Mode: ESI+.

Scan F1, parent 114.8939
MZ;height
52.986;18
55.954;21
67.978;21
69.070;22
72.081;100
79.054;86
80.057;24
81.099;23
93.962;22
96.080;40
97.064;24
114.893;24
Formula: undetermined. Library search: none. Retention 0.3 min.

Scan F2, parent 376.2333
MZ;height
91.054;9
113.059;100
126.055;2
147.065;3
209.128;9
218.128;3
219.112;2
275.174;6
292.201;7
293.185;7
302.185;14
Best ion formula, uncertain: C18H34NO7+. Retention 0.5 min.
Structure candidates for C18H30O7 [M+NH4]+, most likely first: C=CC(=O)OCC(C)OCC(C)OCC(C)OCC(C)OC(=O)C=C 0.35; C=CC(=O)OC(C)COC(C)COCC(C)OCC(C)OC(=O)C=C (in silico) 0.03; something else 0.62

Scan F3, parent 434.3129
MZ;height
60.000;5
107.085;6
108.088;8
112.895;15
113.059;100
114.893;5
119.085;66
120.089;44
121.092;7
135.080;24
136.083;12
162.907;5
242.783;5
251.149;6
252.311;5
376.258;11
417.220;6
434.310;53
Fragments with one fitting formula: 135.080 C9H11O+, 119.085 C9H11+, 113.059 C6H9O2+. Formula: undetermined. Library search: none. Retention 0.5 min.

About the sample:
MS platform: Thermo Fusion
Material: metabolite standards
Run type: standard
Method: positive ion mode
Dataset: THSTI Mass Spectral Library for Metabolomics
